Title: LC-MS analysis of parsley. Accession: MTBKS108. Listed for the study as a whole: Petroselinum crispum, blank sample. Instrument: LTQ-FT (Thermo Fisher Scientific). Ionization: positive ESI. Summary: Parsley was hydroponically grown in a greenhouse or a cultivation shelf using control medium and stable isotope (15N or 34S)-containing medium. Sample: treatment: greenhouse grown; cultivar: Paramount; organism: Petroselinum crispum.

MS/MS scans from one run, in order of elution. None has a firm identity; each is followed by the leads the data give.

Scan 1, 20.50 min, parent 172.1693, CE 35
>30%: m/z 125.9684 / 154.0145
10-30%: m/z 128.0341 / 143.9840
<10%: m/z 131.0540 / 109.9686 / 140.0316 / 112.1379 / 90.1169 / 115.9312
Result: Ion formula probably C10H22NO+. Much of the strong signal is not assigned to this ion.

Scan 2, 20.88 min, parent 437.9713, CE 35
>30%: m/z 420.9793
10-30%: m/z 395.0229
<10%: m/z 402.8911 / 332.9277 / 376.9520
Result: Likely inorganic or metal-containing ion.

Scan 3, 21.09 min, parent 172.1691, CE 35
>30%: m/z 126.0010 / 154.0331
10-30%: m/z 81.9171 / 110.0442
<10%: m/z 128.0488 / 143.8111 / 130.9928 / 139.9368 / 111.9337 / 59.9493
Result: Ion formula probably C10H22NO+. A better scan would help confirm this. Much of the strong signal is not assigned to this ion.

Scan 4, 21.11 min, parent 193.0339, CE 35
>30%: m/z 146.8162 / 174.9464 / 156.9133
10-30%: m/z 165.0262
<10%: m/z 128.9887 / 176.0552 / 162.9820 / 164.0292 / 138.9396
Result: Likely inorganic or metal-containing ion. The spectrum may be mixed.

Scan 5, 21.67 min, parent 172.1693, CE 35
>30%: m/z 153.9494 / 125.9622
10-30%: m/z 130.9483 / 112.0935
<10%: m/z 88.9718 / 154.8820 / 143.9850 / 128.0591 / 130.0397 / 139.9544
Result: Ion formula probably C10H22NO+. Much of the strong signal is not assigned to this ion. The spectrum may be mixed.

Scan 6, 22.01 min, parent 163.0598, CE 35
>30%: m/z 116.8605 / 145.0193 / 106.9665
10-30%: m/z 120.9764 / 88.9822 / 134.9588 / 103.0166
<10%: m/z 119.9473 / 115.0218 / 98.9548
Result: Ion formula probably C6H11O5+. Another ion of the same compound would help confirm this. Much of the strong signal is not assigned to this ion.

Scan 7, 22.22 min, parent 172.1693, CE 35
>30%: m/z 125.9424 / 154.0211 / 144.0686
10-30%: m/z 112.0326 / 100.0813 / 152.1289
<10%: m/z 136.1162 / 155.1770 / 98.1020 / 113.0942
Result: Ion formula probably C10H22NO+. A better scan would help confirm this. Much of the strong signal is not assigned to this ion. The spectrum may be mixed.

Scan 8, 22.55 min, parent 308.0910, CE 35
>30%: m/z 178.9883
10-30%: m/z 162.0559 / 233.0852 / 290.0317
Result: No annotation.

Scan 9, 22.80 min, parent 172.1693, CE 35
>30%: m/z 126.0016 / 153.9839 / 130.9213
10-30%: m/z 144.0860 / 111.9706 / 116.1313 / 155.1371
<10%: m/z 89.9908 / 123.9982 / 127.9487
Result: Ion formula probably C10H22NO+. Much of the strong signal is not assigned to this ion.

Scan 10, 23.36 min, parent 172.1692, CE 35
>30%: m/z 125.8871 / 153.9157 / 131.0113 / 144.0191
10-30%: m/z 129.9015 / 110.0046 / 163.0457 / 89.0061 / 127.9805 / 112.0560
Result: Ion formula probably C10H22NO+. A better scan would help confirm this. Much of the strong signal is not assigned to this ion. The spectrum may be mixed.

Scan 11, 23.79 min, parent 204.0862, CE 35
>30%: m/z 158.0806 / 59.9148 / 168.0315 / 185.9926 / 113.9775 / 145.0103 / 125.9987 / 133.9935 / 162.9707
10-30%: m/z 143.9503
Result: Ion formula probably C8H14NO5+. Much of the strong signal is not assigned to this ion.

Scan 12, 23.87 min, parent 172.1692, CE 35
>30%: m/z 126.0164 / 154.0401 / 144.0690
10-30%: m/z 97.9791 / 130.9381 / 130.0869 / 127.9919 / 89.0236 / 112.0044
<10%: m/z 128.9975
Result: Ion formula probably C10H22NO+. Much of the strong signal is not assigned to this ion.

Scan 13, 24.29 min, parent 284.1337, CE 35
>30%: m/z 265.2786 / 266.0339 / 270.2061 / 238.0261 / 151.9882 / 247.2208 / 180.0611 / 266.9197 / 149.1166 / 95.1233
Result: No annotation.

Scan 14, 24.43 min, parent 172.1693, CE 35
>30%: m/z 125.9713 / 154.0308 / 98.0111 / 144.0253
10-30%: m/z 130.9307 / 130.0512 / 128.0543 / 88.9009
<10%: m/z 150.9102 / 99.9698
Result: Ion formula probably C10H22NO+. Much of the strong signal is not assigned to this ion. The spectrum may be mixed.

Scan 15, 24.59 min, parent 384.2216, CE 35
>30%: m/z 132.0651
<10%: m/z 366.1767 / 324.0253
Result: Ranked ion formulas (unconfirmed): C16H34NO9+ 0.10.

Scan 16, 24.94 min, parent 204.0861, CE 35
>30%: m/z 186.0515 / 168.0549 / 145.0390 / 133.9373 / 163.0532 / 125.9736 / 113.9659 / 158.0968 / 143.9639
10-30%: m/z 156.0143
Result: Unassigned.

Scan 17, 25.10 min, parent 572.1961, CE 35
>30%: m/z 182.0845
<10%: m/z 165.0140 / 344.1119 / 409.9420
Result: Not annotated.

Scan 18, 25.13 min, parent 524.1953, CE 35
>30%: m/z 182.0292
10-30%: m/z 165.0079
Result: Ranked ion formulas (unconfirmed): C25H36NO7P2+ 0.09.

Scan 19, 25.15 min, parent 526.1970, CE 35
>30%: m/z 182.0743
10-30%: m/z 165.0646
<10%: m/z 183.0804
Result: No confident match or formula. The spectrum may be mixed.

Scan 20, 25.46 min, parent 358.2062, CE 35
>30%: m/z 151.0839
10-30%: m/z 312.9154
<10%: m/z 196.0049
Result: Ranked ion formulas (unconfirmed): C14H32NO9+ 0.09.

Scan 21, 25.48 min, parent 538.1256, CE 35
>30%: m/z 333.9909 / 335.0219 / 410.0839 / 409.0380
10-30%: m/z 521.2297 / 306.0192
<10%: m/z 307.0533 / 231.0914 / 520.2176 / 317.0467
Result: Unknown.

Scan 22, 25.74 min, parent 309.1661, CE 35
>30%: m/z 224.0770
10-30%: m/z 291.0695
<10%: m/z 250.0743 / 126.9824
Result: Ranked ion formulas (unconfirmed): C13H29N2O2S2+ 0.23.

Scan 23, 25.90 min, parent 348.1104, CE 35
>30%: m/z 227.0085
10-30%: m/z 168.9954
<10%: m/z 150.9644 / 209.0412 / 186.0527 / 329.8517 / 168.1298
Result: Ranked ion formulas (unconfirmed): C14H22NO7S+ 0.11.

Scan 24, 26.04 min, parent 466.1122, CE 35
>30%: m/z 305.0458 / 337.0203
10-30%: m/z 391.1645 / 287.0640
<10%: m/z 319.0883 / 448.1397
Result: Ranked ion formulas (unconfirmed): C16H24N3O11S+ 0.14.

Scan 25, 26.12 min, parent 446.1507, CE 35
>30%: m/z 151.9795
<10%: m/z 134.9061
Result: Tentatively Sulamserod, CS(=O)(=O)NCCN1CCC(CCC(=O)c2cc(Cl)c(N)c3c2OCCO3)CC1 (C19H28ClN3O5S, [M+H]+).

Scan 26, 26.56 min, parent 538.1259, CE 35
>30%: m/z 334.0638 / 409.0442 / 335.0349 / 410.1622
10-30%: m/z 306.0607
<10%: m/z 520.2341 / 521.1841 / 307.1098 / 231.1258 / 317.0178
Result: Ranked ion formulas (unconfirmed): C21H29KN3O9S+ 0.24.

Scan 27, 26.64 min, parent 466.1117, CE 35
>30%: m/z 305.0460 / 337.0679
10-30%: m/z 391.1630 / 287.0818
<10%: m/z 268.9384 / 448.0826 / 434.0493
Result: Ranked ion formulas (unconfirmed): C16H24N3O11S+ 0.09.

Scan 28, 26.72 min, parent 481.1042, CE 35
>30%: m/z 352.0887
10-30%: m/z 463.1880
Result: Ranked ion formulas (unconfirmed): C22H22N2NaO7S+ 0.51. The first would be C22H22N2O7S as [M+Na]+. The spectrum may be mixed.

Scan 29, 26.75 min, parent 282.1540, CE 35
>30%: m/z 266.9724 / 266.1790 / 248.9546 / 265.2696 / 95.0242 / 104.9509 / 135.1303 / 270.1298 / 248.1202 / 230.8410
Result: Unknown.

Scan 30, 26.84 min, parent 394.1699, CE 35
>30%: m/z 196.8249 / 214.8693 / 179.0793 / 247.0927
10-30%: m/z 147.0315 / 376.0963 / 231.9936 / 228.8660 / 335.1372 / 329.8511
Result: Ion formula probably C16H28NO10+. A better scan would help confirm this. Much of the strong signal is not assigned to this ion.

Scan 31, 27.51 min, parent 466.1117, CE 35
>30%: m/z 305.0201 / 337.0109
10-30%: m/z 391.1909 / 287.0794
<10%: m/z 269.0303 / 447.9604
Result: Unknown.

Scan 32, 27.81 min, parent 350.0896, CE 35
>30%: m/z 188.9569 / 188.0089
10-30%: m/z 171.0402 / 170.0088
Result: Ranked ion formulas (unconfirmed): C16H17ClN3O4+ 0.38.

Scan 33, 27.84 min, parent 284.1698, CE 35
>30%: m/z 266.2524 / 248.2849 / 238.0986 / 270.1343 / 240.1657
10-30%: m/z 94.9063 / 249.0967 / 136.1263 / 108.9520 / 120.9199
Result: Not annotated.

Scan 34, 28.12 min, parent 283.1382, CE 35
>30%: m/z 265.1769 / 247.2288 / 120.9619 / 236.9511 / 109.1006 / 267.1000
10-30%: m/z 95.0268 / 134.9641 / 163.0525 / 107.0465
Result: Unknown.
